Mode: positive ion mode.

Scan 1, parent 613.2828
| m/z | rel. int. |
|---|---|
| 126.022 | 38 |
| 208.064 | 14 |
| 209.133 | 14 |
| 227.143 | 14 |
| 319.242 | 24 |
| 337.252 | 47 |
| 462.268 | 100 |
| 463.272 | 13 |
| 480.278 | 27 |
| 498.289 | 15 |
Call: Tentatively 3-Sulfocholyltaurine, CC(CCC(=O)NCCS(=O)(=O)O)C1CCC2C3C(O)CC4CC(OS(=O)(=O)O)CCC4(C)C3CC(O)C12C or a related isomer (C26H45NO10S2, [M+NH4]+). Likely class: Steroids and steroid derivatives. Observed at 326 s.
Chance of each structure for C26H45NO10S2 [M+NH4]+: 28% 3-Sulfocholyltaurine, CC(CCC(=O)NCCS(=O)(=O)O)C1CCC2C3C(O)CC4CC(OS(=O)(=O)O)CCC4(C)C3CC(O)C12C | 14% CC(CCC(=O)NCCS(=O)(=O)O)C1CCC2C3C(OS(=O)(=O)O)CC4CC(O)CCC4(C)C3CC(O)C12C | 3% CC(CCC(=O)NCCS(=O)(=O)O)C1CCC2C3C(O)CC4CC(O)CCC4(C)C3CC(OS(=O)(=O)O)C12C (in silico) | 55% something else
Assigned peaks: 126.022 C2H8NO3S+ | 208.064 C7H14NO4S+ | 227.143 C16H19O+

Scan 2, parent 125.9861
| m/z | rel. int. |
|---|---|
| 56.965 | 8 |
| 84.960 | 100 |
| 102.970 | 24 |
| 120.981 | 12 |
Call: Reads as calcium adduct ion (CaC3H4NO2+). Observed at 326 s.

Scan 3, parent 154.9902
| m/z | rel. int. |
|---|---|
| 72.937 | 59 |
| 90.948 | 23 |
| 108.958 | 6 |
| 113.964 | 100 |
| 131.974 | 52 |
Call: Reads as inorganic or metal-containing ion. Observed at 327 s.

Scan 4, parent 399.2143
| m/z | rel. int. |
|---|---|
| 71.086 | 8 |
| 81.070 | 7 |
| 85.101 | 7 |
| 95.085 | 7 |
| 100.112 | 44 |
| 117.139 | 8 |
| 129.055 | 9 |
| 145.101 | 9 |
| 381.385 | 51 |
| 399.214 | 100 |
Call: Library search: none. No confident formula. Low-mass fragments fit 145.101 C11H13+, 117.139 C6H17N2+, 100.112 C6H14N+, 95.085 C7H11+, 85.101 C6H13+, 81.070 C6H9+, 71.086 C5H11+. Observed at 328 s.

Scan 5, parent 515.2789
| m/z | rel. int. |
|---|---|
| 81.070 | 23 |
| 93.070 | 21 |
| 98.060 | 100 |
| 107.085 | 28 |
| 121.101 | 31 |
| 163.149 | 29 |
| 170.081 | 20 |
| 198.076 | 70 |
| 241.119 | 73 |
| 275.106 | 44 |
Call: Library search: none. Formula candidates: C25H43N2O7S+ (100% of fragment height). Low-mass fragments fit 163.149 C12H19+, 121.101 C9H13+, 107.085 C8H11+, 93.070 C7H9+, 81.070 C6H9+. Observed at 329 s.

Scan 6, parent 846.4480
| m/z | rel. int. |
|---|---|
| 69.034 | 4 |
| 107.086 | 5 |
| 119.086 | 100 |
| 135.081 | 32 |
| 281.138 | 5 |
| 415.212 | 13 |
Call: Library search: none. No confident formula. Low-mass fragments fit 119.086 C9H11+, 107.086 C8H11+. Observed at 331 s.

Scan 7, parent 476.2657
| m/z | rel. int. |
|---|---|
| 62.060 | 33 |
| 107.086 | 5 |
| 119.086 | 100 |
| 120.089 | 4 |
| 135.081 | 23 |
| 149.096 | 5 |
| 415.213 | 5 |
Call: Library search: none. Formula candidates: C26H38NO7+ (94% of fragment height). Low-mass fragments fit 135.081 C9H11O+, 119.086 C9H11+, 107.086 C8H11+, 62.060 C2H8NO+. Observed at 332 s.

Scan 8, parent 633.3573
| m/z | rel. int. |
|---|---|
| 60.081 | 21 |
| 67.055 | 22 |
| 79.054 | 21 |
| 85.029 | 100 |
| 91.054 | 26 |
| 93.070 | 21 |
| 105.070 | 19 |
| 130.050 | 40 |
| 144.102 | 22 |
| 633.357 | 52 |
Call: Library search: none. Formula candidates: C34H53N2O7S+ (100% of fragment height). Low-mass fragments fit 144.102 C7H14NO2+, 130.050 C5H8NO3+, 105.070 C8H9+, 93.070 C7H9+, 91.054 C7H7+, 85.029 C4H5O2+, 79.054 C6H7+, 67.055 C5H7+, 60.081 C3H10N+. Observed at 333 s.

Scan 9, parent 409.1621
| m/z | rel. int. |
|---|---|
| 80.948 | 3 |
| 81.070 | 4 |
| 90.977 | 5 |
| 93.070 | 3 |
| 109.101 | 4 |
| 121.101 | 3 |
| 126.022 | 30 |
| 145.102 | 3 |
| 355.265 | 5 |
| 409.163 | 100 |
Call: Ion formula C22H26NaO6+; adduct and structure open. Another ion of the same compound would help confirm this. Observed at 334 s.

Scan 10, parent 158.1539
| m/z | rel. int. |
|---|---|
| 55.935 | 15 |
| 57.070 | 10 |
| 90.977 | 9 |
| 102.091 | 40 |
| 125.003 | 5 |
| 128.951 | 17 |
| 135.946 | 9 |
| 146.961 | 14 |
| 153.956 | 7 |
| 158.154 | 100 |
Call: Likely formula C9H19NO ([M+H]+, ion C9H20NO+). Observed at 335 s.

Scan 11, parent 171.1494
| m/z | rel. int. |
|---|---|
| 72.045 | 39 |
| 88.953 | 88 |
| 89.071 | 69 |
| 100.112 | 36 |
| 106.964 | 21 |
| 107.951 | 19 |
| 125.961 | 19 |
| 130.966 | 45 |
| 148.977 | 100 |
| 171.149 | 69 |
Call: Likely formula C9H18N2O ([M+H]+, ion C9H19N2O+). Some main peaks are unassigned, so the spectrum may be mixed. Observed at 336 s.

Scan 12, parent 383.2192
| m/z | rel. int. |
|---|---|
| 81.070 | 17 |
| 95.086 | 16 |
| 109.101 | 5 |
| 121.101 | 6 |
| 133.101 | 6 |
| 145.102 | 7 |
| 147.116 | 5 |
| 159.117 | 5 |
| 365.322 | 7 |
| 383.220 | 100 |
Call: Tentative composition C22H32NaO4+. Observed at 340 s.
Chance of each structure for C22H32O4 [M+Na]+: 8% CC(=O)OCC1=CC2CC3C4=C(C(C)C)CCC4(C)CCC3(C)C1(O)O2 | 6% CC(=O)OCC1=CC2(O)OC1CC1C3=C(C(C)C)CCC3(C)CCC12C | 86% something else
Assigned peaks: 81.070 C6H9+ | 95.086 C7H11+ | 109.101 C8H13+ | 121.101 C9H13+ | 133.101 C10H13+ | 145.102 C11H13+ | 147.116 C11H15+ | 159.117 C12H15+ | 383.220 C22H32NaO4+ (precursor)

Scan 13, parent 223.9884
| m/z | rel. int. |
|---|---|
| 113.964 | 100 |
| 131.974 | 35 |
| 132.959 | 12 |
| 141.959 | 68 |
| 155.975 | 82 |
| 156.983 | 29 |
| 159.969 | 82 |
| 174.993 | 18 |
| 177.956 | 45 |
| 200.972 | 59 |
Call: Reads as inorganic or metal-containing ion. Observed at 342 s.

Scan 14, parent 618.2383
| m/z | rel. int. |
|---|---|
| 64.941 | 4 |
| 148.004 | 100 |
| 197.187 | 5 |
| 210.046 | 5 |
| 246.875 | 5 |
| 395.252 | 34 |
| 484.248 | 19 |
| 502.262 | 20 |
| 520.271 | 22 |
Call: Tentatively 3-Sulfocholyltaurine, CC(CCC(=O)NCCS(=O)(=O)O)C1CCC2C3C(O)CC4CC(OS(=O)(=O)O)CCC4(C)C3CC(O)C12C or a related isomer (C26H45NO10S2, [M+Na]+). Likely class: Steroids and steroid derivatives. Observed at 343 s.
Chance of each structure for C26H45NO10S2 [M+Na]+: 14% 3-Sulfocholyltaurine, CC(CCC(=O)NCCS(=O)(=O)O)C1CCC2C3C(O)CC4CC(OS(=O)(=O)O)CCC4(C)C3CC(O)C12C | 9% CC(CCC(=O)NCCS(=O)(=O)O)C1CCC2C3C(OS(=O)(=O)O)CC4CC(O)CCC4(C)C3CC(O)C12C | 7% CC(CCC(=O)NCCS(=O)(=O)O)C1CCC2C3C(OS(=O)(=O)O)C(O)C4CC(O)CCC4(C)C3CCC12C | 70% something else
Assigned peaks: 520.271 C26H43NNaO6S+ loss of H2O4S

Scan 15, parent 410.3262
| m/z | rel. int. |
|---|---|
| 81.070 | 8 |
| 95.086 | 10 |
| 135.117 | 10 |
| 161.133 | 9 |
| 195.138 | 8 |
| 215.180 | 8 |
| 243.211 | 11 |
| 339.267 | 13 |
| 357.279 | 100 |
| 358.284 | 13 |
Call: [M+NH4]+ of C24H40O4; probably ChenoDeoxyCholic acid, CC(CCC(=O)O)C1CCC2C3C(O)CC4CC(O)CCC4(C)C3CCC12C or a near isomer. Likely class: Steroids and steroid derivatives. Observed at 344 s.
Chance of each structure for C24H40O4 [M+NH4]+: 20% Deoxycholic acid, CC(CCC(=O)O)C1CCC2C3CCC4CC(O)CCC4(C)C3CC(O)C12C | 15% Hyodeoxycholic acid, CC(CCC(=O)O)C1CCC2C3CC(O)C4CC(O)CCC4(C)C3CCC12C | 11% ChenoDeoxyCholic acid, CC(CCC(=O)O)C1CCC2C3C(O)CC4CC(O)CCC4(C)C3CCC12C | 7% CC(CCC(=O)O)C1CCC2C3CCC4CC(O)CCC4(C)C3C(O)CC12C | 4% 1beta,3alpha-Dihydroxy-5beta-cholan-24-oic Acid, CC(CCC(=O)O)C1CCC2C3CCC4CC(O)CC(O)C4(C)C3CCC12C | 43% something else
Assigned peaks: 81.070 C6H9+ | 95.086 C7H11+ | 135.117 C10H15+ | 161.133 C12H17+ | 195.138 C12H19O2+ | 215.180 C16H23+ loss of C8H21NO4 | 339.267 C24H35O+ loss of H9NO3 | 357.279 C24H37O2+ loss of 2 H2O + NH3

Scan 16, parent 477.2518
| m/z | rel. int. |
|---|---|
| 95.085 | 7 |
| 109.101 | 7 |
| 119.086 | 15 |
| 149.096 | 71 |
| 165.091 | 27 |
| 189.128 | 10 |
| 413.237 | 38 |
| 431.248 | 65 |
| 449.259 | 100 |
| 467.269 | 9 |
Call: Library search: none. Formula candidates: C25H38N2O5P+ (83% of fragment height); C32H33N2O2+ (83% of fragment height). Top candidate: [M+H]+ of C25H37N2O5P. If C25H38N2O5P+: peaks explained: 449.259 C24H38N2O4P+, 431.248 C24H36N2O3P+, 189.128 C13H17O+, 165.091 C10H13O2+, 149.096 C10H13O+, 119.086 C9H11+, 109.101 C8H13+, 95.085 C7H11+. Precursor loses CO to 449.259, CH2O2 to 431.248, CH2O2 + H2O to 413.237. Observed at 344 s.

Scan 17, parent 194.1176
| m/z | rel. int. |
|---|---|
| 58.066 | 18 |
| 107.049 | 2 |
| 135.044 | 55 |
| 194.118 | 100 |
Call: Tentatively (4-carboxyphenyl)methyl-trimethylazanium, C[N+](C)(C)Cc1ccc(C(=O)O)cc1 (C11H16NO2, [M]+). Observed at 344 s.
Chance of each structure for C11H16NO2 [M]+: 58% (4-carboxyphenyl)methyl-trimethylazanium, C[N+](C)(C)Cc1ccc(C(=O)O)cc1 | 6% (3-carboxyphenyl)methyl-trimethylazanium, C[N+](C)(C)Cc1cccc(C(=O)O)c1 | 36% something else
Assigned peaks: 58.066 C3H8N+ loss of C8H8O2 | 107.049 C7H7O+ loss of C4H9NO | 135.044 C8H7O2+ loss of C3H9N | 194.118 C11H16NO2+ (precursor)

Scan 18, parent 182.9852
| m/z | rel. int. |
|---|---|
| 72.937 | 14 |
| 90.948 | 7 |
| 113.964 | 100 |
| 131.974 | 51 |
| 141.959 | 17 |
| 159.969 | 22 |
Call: Reads as inorganic or metal-containing ion. Observed at 345 s.

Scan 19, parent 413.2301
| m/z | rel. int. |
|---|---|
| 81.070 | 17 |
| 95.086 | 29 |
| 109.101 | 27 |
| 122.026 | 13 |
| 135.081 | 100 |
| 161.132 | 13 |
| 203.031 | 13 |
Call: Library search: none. Formula candidates: C21H37N2O2S2+ (100% of fragment height); C23H34NaO5+ (90% of fragment height). Low-mass fragments fit 161.132 C12H17+, 135.081 C9H11O+, 109.101 C8H13+, 95.086 C7H11+, 81.070 C6H9+. Observed at 345 s.

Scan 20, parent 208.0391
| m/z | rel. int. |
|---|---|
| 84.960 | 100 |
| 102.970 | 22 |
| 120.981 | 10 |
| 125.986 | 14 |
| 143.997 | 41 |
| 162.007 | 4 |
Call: Reads as calcium adduct ion (CaC7H10N3O2+). Observed at 348 s.

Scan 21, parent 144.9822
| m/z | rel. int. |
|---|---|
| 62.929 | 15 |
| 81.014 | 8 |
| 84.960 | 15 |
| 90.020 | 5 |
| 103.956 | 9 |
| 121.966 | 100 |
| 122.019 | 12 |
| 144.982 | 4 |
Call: Reads as inorganic or metal-containing ion. Observed at 349 s.

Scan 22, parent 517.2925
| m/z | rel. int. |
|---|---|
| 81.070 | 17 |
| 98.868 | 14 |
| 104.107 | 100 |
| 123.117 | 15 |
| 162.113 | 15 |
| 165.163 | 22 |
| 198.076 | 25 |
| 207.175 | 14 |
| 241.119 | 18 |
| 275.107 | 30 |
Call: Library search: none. Formula candidates: C28H41N2O7+ (69% of fragment height). Low-mass fragments fit 165.163 C12H21+, 123.117 C9H15+, 104.107 C5H14NO+, 81.070 C6H9+. Observed at 350 s.

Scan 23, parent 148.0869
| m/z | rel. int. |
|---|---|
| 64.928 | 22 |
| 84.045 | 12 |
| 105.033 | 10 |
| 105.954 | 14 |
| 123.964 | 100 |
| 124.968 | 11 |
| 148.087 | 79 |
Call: Tentative composition C8H10N3+. This scan alone may not settle the call. Some main peaks are unassigned, so the spectrum may be mixed. Observed at 350 s.

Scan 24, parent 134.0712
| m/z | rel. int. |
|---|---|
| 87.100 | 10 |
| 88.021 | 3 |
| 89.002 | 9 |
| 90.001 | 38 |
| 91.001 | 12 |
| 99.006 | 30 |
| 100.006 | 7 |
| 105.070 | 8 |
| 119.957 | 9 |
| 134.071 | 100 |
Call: Ion formula C7H8N3+; adduct and structure open. This scan alone may not settle the call. Observed at 351 s.

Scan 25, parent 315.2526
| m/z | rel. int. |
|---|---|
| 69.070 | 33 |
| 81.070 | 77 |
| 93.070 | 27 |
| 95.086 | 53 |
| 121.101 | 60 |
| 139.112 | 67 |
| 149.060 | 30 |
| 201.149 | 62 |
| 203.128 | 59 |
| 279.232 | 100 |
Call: Tentatively the lipid FA 18:1;O2 (C18H34O4, [M+H]+). Observed at 352 s.
Assigned peaks: 69.070 C5H9+ | 81.070 C6H9+ | 93.070 C7H9+ | 95.086 C7H11+ | 121.101 C9H13+ loss of C9H22O4 | 139.112 C9H15O+ loss of C9H20O3 | 201.149 C11H21O3+ loss of C7H14O | 203.128 C10H19O4+ loss of C8H16 | 279.232 C18H31O2+ loss of 2 H2O

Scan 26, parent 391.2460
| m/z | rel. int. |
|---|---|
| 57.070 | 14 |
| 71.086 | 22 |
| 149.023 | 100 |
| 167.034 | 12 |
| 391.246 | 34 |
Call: Tentative composition C21H36NaO5+. Another ion of the same compound would help confirm this. Observed at 353 s.
Assigned peaks: 57.070 C4H9+ | 71.086 C5H11+ | 149.023 C8H5O3+ | 167.034 C8H7O4+ | 391.246 C21H36NaO5+ (precursor)

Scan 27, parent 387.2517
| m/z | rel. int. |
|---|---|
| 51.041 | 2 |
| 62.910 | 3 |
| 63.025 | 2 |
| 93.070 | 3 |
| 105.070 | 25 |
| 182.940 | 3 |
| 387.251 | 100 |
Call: Tentative composition C22H36NaO4+. This scan alone may not settle the call. Observed at 353 s.
Chance of each structure for C22H36O4 [M+Na]+: 12% CC=C(C)CC(C)C(O)C(C)C(=O)C(C)C=C(C)C=CCC(C)C(=O)O | 88% something else
Assigned peaks: 93.070 C7H9+ | 105.070 C8H9+ | 387.251 C22H36NaO4+ (precursor)

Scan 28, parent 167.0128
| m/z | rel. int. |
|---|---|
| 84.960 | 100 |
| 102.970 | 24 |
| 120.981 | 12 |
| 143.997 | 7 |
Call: Reads as inorganic or metal-containing ion. Observed at 353 s.

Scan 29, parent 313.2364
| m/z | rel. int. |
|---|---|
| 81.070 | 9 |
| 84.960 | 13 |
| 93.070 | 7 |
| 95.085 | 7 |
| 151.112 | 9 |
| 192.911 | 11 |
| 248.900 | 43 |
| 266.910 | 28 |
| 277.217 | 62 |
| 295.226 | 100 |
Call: Likely formula C18H32O4 ([M+H]+, ion C18H33O4+). Observed at 355 s.
Assigned peaks: 81.070 C6H9+ | 93.070 C7H9+ | 95.085 C7H11+ | 151.112 C10H15O+ loss of C8H18O3 | 277.217 C18H29O2+ loss of 2 H2O | 295.226 C18H31O3+ loss of H2O

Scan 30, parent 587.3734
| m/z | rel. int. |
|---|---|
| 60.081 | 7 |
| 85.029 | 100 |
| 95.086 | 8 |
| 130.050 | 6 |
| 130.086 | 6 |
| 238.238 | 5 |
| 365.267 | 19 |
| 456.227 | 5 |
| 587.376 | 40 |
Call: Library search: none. No confident formula. Low-mass fragments fit 130.086 C6H12NO2+, 130.050 C5H8NO3+, 95.086 C7H11+, 85.029 C4H5O2+, 60.081 C3H10N+. Observed at 355 s.

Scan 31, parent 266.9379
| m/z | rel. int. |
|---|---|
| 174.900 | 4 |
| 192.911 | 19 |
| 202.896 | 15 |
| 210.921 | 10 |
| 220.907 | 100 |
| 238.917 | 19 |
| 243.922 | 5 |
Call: Reads as inorganic or metal-containing ion. Observed at 356 s.

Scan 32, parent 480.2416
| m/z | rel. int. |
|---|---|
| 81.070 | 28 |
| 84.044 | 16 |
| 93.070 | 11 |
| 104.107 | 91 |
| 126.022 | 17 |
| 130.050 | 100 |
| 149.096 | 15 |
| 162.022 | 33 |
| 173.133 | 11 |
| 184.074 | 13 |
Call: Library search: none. Formula candidates: C25H38NO6S+ (90% of fragment height). Low-mass fragments fit 173.133 C13H17+, 130.050 C5H8NO3+, 104.107 C5H14NO+, 93.070 C7H9+, 84.044 C4H6NO+, 81.070 C6H9+. Observed at 356 s.

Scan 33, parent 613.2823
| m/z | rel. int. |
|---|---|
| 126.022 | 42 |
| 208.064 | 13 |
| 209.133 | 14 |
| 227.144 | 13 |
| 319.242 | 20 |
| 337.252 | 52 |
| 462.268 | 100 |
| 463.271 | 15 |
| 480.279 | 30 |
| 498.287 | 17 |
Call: Ion formula C26H49N2O10S2+; adduct and structure open. Likely class: Steroids and steroid derivatives. Observed at 356 s.
Assigned peaks: 126.022 C2H8NO3S+ | 208.064 C7H14NO4S+ | 227.144 C16H19O+ | 480.279 C22H42NO10+ loss of C4H7NS2

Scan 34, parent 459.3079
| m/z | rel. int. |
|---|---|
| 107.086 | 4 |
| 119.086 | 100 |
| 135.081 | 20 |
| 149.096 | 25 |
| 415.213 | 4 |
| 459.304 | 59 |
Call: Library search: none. Formula candidates: C26H44NaO5+ (82% of fragment height); C23H43N2O7+ (85% of fragment height). Low-mass fragments fit 149.096 C10H13O+, 135.081 C9H11O+, 119.086 C9H11+. Observed at 358 s.
